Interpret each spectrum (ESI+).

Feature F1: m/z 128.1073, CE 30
128.1071 : 52 C7H14NO+ precursor / 125.1076 : 38 / 110.0969 : 45 C7H12N+ (H2O lost) / 99.0809 : 50 C6H11O+ (CH3N lost) / 88.1127 : 406 / 88.0764 : 33 / 86.0971 : 27 / 84.0815 : 36 / 72.0816 : 62 C4H10N+ (C3H4O lost) / 70.0659 : 264 C4H8N+ (C3H6O lost) / 59.0694 : 36 / 58.0660 : 999 C3H8N+ (C4H6O lost) / 56.0504 : 196 C3H6N+ (C4H8O lost)
What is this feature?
C7H14NO+; most likely C7H13NO as [M+H]+. No structure assigned. Estimated probability 0.86. The spectrum may be mixed. Observed at 3.4 min.

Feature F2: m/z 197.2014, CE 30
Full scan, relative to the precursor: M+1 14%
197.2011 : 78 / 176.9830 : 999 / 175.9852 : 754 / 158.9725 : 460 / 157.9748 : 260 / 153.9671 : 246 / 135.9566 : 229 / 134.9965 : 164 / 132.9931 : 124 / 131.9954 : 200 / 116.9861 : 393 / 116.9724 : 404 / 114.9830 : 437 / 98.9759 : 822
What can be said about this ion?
Best ion formula, uncertain: C12H25N2+. The call may need more than this one scan. Much of the strong signal is not assigned to this ion. Observed at 3.4 min.

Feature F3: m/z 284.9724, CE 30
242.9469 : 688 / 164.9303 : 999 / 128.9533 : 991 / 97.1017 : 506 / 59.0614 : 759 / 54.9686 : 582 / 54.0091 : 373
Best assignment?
Reads as inorganic or metal-containing ion. Estimated probability 0.65. The spectrum may be mixed. Observed at 3.4 min.

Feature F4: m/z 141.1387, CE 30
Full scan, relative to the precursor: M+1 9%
141.1386 : 999 C8H17N2+ precursor / 139.1230 : 64 / 116.9723 : 22 / 102.1282 : 290 C6H16N+ (C2HN lost) / 102.0920 : 19 / 86.0970 : 24 C5H12N+ (C3H5N lost) / 84.0814 : 133 C5H10N+ (C3H7N lost) / 72.0816 : 175 C4H10N+ (C4H7N lost) / 70.0659 : 46 C4H8N+ (C4H9N lost) / 60.0817 : 37 C3H10N+ (C5H7N lost) / 59.0694 : 19 / 58.0660 : 508 C3H8N+ (C5H9N lost) / 57.0708 : 37 C4H9+ (C4H8N2 lost) / 56.0504 : 92 C3H6N+ (C5H11N lost)
Annotation?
C8H17N2+; most likely C8H16N2 as [M+H]+. No structure assigned. Estimated probability 0.72. Observed at 3.4 min.

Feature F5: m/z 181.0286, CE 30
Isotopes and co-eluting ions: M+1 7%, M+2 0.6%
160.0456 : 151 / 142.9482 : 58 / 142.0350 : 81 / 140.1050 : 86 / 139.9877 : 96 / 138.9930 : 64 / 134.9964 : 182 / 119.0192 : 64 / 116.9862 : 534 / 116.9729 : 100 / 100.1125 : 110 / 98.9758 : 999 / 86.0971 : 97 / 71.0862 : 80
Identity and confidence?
Probably not a sample metabolite as such: calcium adduct ion, CaC6H9N2O2+. Estimated probability 0.68. Observed at 3.5 min.

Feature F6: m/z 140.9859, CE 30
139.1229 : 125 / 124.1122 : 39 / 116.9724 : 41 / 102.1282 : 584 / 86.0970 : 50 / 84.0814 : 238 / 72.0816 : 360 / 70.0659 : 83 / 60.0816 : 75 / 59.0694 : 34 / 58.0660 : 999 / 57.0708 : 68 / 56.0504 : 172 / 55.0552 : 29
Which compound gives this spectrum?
No formula scored well. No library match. The spectrum may be mixed. Observed at 3.5 min.

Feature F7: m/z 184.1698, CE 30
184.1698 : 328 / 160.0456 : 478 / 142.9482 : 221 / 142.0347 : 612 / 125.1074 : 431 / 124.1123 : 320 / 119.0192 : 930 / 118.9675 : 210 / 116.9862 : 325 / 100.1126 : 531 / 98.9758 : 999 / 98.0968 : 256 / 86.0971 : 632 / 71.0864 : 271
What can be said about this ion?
Best ion formula, uncertain: C11H22NO+. The call may need more than this one scan. The spectrum may be mixed. Observed at 3.5 min.

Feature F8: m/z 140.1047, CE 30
138.1282 : 33 / 124.1124 : 32 / 116.9724 : 42 / 102.1282 : 89 / 98.9756 : 27 / 86.0971 : 32 / 84.0814 : 245 C5H10N+ (CH5NaO lost) / 72.0815 : 364 C4H10N+ (C2H5NaO lost) / 70.0659 : 80 C4H8N+ (C2H7NaO lost) / 59.0694 : 32 / 58.0660 : 999 C3H8N+ (C3H7NaO lost) / 57.0708 : 70 C4H9+ (C2H6NNaO lost) / 56.0504 : 182 C3H6N+ (C3H9NaO lost) / 55.0552 : 27
What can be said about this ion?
Best ion formula, uncertain: C6H15NNaO+. Estimated probability 0.79. The spectrum may be mixed. Observed at 3.5 min.
Structure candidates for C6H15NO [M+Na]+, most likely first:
- N,N-Diethylethanolamine, CCN(CC)CCO: 0.15
- not listed: 0.85

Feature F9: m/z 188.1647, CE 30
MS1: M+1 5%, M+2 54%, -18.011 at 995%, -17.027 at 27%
171.1572 : 102 / 170.1538 : 999 C10H20NO+ (H2O lost) / 159.9296 : 77 / 149.0231 : 205 / 125.1071 : 84 / 112.1125 : 147 C7H14N+ (C3H8O2 lost) / 104.9930 : 99 / 75.1000 : 64 / 58.0658 : 81 C3H8N+
What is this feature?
Best ion formula, uncertain: C10H22NO2+. This ion alone may not settle the call. Estimated probability 0.82. Observed at 3.5 min.

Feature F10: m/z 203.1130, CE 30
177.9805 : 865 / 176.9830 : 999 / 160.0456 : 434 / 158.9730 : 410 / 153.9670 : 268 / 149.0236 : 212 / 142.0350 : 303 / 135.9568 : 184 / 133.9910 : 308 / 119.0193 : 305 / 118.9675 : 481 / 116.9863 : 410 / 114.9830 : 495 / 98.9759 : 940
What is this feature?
No formula scored well. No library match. The spectrum may be mixed. Observed at 3.5 min.

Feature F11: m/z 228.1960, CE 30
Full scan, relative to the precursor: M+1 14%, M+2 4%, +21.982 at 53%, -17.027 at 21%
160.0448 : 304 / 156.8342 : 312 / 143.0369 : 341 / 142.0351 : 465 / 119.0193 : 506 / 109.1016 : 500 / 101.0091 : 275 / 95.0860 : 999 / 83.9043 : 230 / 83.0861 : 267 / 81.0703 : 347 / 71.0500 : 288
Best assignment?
Best ion formula, uncertain: C13H26NO2+. Observed at 3.5 min.

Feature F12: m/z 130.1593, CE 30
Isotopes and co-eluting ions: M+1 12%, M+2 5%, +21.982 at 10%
130.1591 : 73 C8H20N+ precursor / 128.1265 : 36 / 127.1231 : 177 / 115.1358 : 83 / 114.1280 : 86 C7H16N+ (CH4 lost) / 100.1125 : 105 C6H14N+ (C2H6 lost) / 90.0919 : 999 / 88.1127 : 168 C5H14N+ (C3H6 lost) / 86.0970 : 938 C5H12N+ (C3H8 lost) / 73.0893 : 34 / 72.0815 : 631 C4H10N+ (C4H10 lost) / 70.0659 : 52 / 58.0660 : 269 C3H8N+ (C5H12 lost) / 56.0504 : 42
Which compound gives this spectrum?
The ion is C8H20N+. Class: Organonitrogen compounds. Estimated probability 0.95. Observed at 3.5 min.
Structure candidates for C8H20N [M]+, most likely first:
- diethyl-methyl-propylazanium, CCC[N+](C)(CC)CC: 0.06
- Tetraethylammonium, CC[N+](CC)(CC)CC: 0.04
- not listed: 0.90

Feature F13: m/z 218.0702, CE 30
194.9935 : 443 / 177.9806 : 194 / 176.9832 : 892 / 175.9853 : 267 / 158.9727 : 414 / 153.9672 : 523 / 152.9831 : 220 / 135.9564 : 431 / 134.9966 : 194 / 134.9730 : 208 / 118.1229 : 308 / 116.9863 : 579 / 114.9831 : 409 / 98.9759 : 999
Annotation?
No formula scored well. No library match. The spectrum may be mixed. Observed at 3.5 min.

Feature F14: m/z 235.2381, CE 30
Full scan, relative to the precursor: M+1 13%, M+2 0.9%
132.1385 : 112 C7H18NO+ / 119.1264 : 67 / 118.1229 : 999 C6H16NO+
What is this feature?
Best ion formula, uncertain: C12H31N2O2+. The call may need more than this one scan. Estimated probability 0.67. Observed at 3.5 min.

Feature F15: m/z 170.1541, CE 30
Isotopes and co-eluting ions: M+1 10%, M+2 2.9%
170.1539 : 999 C10H20NO+ precursor / 141.1273 : 653 C9H17O+ (CH3N lost) / 123.1170 : 579 C9H15+ (CH5NO lost) / 111.0921 : 600 / 110.0967 : 152 C7H12N+ (C3H8O lost) / 100.1125 : 499 C6H14N+ (C4H6O lost) / 89.0716 : 201 / 86.0971 : 627 C5H12N+ (C5H8O lost) / 84.0815 : 158 C5H10N+ (C5H10O lost) / 83.0862 : 233 C6H11+ (C4H9NO lost) / 72.0816 : 534 C4H10N+ (C6H10O lost) / 72.0450 : 120 C3H6NO+ (C7H14 lost) / 71.0863 : 589 C5H11+ (C5H9NO lost) / 70.0659 : 122 C4H8N+
What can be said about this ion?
C10H20NO+; most likely C10H19NO as [M+H]+. No structure assigned. Estimated probability 0.84. Observed at 3.5 min.

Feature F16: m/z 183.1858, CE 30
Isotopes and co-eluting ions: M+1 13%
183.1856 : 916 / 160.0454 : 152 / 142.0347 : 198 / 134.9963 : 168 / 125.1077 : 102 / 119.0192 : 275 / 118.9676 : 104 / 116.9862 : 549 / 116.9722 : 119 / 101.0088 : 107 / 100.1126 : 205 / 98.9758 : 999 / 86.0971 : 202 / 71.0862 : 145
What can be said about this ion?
Best ion formula, uncertain: C11H23N2+. The call may need more than this one scan. Much of the strong signal is not assigned to this ion. Observed at 3.5 min.

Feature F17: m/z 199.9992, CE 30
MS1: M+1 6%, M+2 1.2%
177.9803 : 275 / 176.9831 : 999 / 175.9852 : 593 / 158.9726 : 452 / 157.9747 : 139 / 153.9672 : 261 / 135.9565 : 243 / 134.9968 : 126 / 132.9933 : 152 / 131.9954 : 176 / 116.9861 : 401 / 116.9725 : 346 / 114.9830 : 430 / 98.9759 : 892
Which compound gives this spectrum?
Reads as inorganic or metal-containing ion. Estimated probability 0.80. Observed at 3.6 min.

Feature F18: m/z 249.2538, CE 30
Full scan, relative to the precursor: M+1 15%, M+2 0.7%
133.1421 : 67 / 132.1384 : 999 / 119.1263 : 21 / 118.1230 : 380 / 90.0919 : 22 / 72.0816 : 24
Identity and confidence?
Small ions: 132.1384 C7H18NO+, 118.1230 C6H16NO+. No formula scored well. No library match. Observed at 3.6 min.

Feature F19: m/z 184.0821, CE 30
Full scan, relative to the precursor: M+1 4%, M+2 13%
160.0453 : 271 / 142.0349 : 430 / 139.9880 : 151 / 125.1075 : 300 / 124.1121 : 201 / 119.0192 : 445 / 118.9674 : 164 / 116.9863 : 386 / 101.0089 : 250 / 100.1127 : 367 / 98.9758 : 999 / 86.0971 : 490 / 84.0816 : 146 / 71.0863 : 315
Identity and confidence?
Neutral losses: C3H6 to 142.0349. No formula scored well. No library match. Observed at 3.6 min.

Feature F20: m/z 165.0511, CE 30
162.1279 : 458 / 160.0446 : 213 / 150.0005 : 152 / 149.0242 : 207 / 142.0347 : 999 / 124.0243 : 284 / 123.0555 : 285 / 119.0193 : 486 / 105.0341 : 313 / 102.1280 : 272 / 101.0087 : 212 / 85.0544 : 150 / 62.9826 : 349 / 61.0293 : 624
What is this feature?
No formula scored well. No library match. The spectrum may be mixed. Observed at 3.6 min.

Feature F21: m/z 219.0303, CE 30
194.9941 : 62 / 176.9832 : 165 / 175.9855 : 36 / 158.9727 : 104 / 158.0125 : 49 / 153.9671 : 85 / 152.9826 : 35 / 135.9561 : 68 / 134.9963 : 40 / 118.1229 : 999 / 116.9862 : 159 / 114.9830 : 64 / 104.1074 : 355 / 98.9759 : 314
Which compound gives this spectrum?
No formula scored well. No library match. The spectrum may be mixed. Observed at 3.6 min.

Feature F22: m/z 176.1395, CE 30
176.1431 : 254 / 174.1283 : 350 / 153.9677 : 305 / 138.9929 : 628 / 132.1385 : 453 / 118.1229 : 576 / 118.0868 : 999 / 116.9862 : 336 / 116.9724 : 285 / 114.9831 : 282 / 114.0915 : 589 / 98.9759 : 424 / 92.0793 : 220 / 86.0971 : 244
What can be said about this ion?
Small ions: 132.1385 C7H18NO+, 118.1229 C6H16NO+, 118.0868 C5H12NO2+, 114.0915 C6H12NO+, 86.0971 C5H12N+. Possible markers: 86.0971 (leucine or isoleucine immonium). No formula scored well. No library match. The spectrum may be mixed. Observed at 3.6 min.

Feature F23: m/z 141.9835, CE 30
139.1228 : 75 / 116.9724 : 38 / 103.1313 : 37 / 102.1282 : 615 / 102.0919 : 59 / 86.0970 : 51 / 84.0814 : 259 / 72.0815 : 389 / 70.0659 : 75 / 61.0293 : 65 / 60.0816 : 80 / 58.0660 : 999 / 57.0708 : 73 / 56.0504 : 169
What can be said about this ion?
No formula scored well. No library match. The spectrum may be mixed. Observed at 3.6 min.

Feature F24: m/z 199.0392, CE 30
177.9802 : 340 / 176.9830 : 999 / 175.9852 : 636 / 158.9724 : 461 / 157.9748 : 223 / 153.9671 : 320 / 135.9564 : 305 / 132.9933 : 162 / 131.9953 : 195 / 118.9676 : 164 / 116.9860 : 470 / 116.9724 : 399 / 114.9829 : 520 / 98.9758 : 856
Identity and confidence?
Reads as inorganic or metal-containing ion. Estimated probability 0.80. The spectrum may be mixed. Observed at 3.6 min.

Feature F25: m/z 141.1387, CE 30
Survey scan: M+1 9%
141.1386 : 999 C8H17N2+ precursor / 139.1229 : 59 / 116.9724 : 21 / 102.1282 : 285 C6H16N+ (C2HN lost) / 102.0918 : 22 / 86.0972 : 27 C5H12N+ (C3H5N lost) / 84.0815 : 133 C5H10N+ (C3H7N lost) / 72.0816 : 189 C4H10N+ (C4H7N lost) / 70.0659 : 42 C4H8N+ (C4H9N lost) / 60.0817 : 39 C3H10N+ (C5H7N lost) / 59.0694 : 21 / 58.0661 : 491 C3H8N+ (C5H9N lost) / 57.0708 : 37 C4H9+ (C4H8N2 lost) / 56.0504 : 91 C3H6N+ (C5H11N lost)
Annotation?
C8H17N2+; most likely C8H16N2 as [M+H]+. No structure assigned. Estimated probability 0.72. Observed at 3.6 min.

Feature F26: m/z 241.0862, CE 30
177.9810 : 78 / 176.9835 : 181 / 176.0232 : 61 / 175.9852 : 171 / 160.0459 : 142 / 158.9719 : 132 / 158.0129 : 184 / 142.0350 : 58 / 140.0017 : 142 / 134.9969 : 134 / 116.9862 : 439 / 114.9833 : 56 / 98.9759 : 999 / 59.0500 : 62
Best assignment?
No formula scored well. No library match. The spectrum may be mixed. Observed at 3.6 min.

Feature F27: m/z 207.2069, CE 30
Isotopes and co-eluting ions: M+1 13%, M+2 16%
186.9114 : 86 / 164.9300 : 112 / 149.0231 : 329 / 142.0351 : 184 / 106.8565 : 67 / 104.1074 : 999 C5H14NO+ / 82.8970 : 68 / 75.9997 : 58
Annotation?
Best ion formula, uncertain: C10H27N2O2+. Estimated probability 0.87. Observed at 3.6 min.

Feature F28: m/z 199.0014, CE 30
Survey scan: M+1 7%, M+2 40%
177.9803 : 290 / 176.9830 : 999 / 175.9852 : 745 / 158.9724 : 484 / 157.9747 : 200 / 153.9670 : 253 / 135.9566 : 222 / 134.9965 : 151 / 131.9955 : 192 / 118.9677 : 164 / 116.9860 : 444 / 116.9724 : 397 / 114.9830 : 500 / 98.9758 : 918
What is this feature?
Reads as inorganic or metal-containing ion. Estimated probability 0.80. Observed at 3.6 min.

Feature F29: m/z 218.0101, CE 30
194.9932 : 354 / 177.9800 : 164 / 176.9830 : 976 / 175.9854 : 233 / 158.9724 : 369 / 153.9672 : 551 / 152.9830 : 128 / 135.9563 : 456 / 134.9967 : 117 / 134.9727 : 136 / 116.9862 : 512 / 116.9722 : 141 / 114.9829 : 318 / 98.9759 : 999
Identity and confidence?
Reads as inorganic or metal-containing ion. Estimated probability 0.80. The spectrum may be mixed. Observed at 3.6 min.

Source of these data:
Sample origin: Homo sapiens
Acquired on: Thermo Q Exactive Orbitrap
Run details: material: cultured cells; strain: mobilized peripheral blood CD34+ cells; chromatography: Reversed phase; ACQUITY UPLC HSS T3 (150 x 2.1mm,1.8um); group: mPB-CD34+
Project: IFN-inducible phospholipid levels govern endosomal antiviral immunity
